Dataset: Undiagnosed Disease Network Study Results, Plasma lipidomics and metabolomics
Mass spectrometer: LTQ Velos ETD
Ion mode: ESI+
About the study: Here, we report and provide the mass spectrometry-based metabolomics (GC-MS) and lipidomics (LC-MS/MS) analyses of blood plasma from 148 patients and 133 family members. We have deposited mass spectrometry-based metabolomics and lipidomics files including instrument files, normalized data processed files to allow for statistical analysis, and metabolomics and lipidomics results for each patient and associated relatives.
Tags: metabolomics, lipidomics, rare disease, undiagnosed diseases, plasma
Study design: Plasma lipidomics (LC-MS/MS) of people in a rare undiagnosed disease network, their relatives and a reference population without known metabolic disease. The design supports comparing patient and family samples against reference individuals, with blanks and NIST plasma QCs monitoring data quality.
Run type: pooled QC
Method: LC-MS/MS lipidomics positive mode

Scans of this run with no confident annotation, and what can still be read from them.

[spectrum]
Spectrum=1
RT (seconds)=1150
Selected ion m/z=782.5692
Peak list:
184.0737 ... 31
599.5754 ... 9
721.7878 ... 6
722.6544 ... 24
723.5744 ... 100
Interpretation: Composition C44H81NO8P+; not identified further.

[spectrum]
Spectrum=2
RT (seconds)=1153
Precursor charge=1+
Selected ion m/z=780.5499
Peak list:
95.0843 ... 4
122.1155 ... 3
141.1764 ... 4
146.9820 ... 94 C2H5NaO4P+
161.0074 ... 3
161.8576 ... 3
184.0737 ... 10
421.4673 ... 4
421.8018 ... 4
446.7234 ... 3
468.1631 ... 4
510.6211 ... 3
575.5033 ... 48
597.4860 ... 100
612.7064 ... 4
619.7914 ... 4
721.4762 ... 25 C39H71NaO8P+ (C3H9N lost)
780.5598 ... 10 precursor
Interpretation: C42H80NNaO8P+; most likely C42H80NO8P as [M+Na]+. No structure assigned. Class: Glycerophospholipids.

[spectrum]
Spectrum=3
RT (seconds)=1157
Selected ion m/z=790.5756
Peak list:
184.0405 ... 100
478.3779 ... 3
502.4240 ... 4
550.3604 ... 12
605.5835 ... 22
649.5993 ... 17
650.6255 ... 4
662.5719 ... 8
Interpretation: Tentative composition C46H81NO7P+. This scan alone may not settle the call.

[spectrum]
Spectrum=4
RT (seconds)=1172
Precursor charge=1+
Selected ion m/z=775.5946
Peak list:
146.9821 ... 100
184.0737 ... 7 C5H15NO4P+
272.2972 ... 3
474.2979 ... 6 C24H45NO6P+
570.5480 ... 52 C35H72NO4+
592.5298 ... 63 C37H70NO4+
716.5224 ... 15 C39H75NO8P+ (C3H9N lost)
775.5966 ... 4 precursor
Interpretation: Tentative composition C42H84N2O8P+. This scan alone may not settle the call.

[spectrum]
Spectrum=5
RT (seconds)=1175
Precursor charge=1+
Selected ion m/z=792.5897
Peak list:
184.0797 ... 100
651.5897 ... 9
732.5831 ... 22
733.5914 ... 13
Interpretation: Tentative composition C46H83NO7P+.

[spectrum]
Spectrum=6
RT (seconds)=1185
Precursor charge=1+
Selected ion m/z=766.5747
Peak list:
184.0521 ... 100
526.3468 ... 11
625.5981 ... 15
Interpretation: Probably PC 36:3, C44H82NO8P, as [M+H-H2O]+.

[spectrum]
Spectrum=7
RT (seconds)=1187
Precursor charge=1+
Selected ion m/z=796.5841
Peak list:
184.0395 ... 100 C11H6NO2+
612.5715 ... 3
736.6231 ... 28
737.5969 ... 10
Interpretation: Probably PE 40:4, C45H82NO8P, as [M+H]+. This scan alone may not settle the call.

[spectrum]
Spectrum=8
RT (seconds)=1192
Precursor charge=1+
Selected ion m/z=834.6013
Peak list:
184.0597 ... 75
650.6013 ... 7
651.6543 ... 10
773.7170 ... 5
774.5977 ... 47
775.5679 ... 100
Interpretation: Tentative composition C48H85NO8P+.

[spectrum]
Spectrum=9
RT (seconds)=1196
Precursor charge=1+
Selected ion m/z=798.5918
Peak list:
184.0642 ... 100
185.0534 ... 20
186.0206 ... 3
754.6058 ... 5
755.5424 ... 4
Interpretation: Tentative composition C45H83NO8P+. What was isolated is the M+2 isotope of that ion.

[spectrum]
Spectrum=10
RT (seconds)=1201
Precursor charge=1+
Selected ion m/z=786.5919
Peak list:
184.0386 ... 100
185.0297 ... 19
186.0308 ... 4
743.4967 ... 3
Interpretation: Tentatively the lipid PC 36:3 (C44H82NO8P, [M+H]+). What was isolated is the M+2 isotope of that ion.

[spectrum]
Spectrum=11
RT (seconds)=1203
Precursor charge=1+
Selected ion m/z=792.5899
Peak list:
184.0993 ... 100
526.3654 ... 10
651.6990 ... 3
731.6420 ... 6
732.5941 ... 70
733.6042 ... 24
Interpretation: Tentative composition C46H83NO7P+.

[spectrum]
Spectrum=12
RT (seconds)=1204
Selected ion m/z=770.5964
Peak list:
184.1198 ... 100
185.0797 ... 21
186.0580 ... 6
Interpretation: Tentative composition C47H80NO7+. This scan alone may not settle the call. Much of the strong signal is not assigned to this ion.

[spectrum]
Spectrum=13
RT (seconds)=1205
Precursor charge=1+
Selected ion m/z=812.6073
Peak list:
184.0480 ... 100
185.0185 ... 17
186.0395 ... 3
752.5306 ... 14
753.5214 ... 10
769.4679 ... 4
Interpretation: Tentative composition C46H85NO8P+. What was isolated is the M+2 isotope of that ion.

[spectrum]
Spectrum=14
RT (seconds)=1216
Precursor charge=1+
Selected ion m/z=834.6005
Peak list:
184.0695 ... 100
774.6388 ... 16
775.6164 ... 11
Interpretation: Composition C48H85NO8P+; not identified further. This ion alone may not settle the call.

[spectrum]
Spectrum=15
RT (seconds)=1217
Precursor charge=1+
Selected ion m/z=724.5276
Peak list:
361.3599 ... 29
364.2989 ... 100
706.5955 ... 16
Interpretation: Tentative composition C41H75NO7P+. Class: Glycerophospholipids.

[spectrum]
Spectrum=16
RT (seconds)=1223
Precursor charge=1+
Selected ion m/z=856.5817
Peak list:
146.9820 ... 37 C2H5NaO4P+
513.2382 ... 5 C27H39NaO6P+
651.5352 ... 19
673.5170 ... 100
797.5107 ... 12 C45H75NaO8P+ (C3H9N lost)
Interpretation: Tentatively the lipid PC 40:6 (C48H84NO8P, [M+Na]+).

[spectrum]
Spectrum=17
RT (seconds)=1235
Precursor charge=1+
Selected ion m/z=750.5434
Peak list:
361.2747 ... 20 C23H37O3+
364.2831 ... 9
390.3000 ... 100 C24H40NO3+
732.6228 ... 19
Interpretation: Tentative composition C43H77NO7P+. This scan alone may not settle the call.

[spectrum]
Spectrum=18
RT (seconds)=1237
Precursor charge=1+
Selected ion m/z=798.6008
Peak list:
184.0943 ... 65
615.5471 ... 3
739.5882 ... 100 C43H82NO6P+•
Interpretation: Tentative composition C45H85NO8P+.

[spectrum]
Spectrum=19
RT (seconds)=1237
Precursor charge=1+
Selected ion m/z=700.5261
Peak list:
337.2859 ... 23 C18H42O3P+
364.2621 ... 100 C18H39NO4P+
682.5250 ... 15
Interpretation: Composition C39H75NO7P+; not identified further. This scan alone may not settle the call.

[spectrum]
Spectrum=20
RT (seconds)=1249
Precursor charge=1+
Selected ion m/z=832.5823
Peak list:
146.9820 ... 42 C2H5NaO4P+
341.3053 ... 7 C21H41O3+
489.2396 ... 4 C25H39NaO6P+
627.5349 ... 14
649.5172 ... 100
773.5093 ... 17 C43H75NaO8P+ (C3H9N lost)
832.5824 ... 4 precursor
Interpretation: Tentatively the lipid PC 38:4 (C46H84NO8P, [M+Na]+).

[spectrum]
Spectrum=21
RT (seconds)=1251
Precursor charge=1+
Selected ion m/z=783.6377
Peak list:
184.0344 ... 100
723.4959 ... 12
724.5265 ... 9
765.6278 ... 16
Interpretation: Tentative composition C45H88N2O6P+. This scan alone may not settle the call. Much of the strong signal is not assigned to this ion.

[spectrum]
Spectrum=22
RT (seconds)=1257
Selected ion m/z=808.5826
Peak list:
146.9821 ... 54 C2H5NaO4P+
465.2382 ... 3
603.5355 ... 29 C39H71O4+
625.5171 ... 100
749.5103 ... 65 C41H75NaO8P+ (C3H9N lost)
808.5845 ... 42 precursor
Interpretation: Tentative composition C44H84NNaO8P+. Class: Glycerophospholipids.

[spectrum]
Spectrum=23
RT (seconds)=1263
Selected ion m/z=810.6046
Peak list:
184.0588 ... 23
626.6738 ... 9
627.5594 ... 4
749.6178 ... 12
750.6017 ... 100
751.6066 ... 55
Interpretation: Tentative composition C46H85NO8P+. This scan alone may not settle the call.

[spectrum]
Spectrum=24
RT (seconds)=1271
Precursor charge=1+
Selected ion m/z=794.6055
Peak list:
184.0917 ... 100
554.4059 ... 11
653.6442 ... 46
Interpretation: Tentative composition C46H85NO7P+. This scan alone may not settle the call. Much of the strong signal is not assigned to this ion.

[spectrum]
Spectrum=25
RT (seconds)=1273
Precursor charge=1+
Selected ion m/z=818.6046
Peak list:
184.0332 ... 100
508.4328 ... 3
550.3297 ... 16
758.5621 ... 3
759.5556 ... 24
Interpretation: Tentative composition C48H85NO7P+. This scan alone may not settle the call. Much of the strong signal is not assigned to this ion.
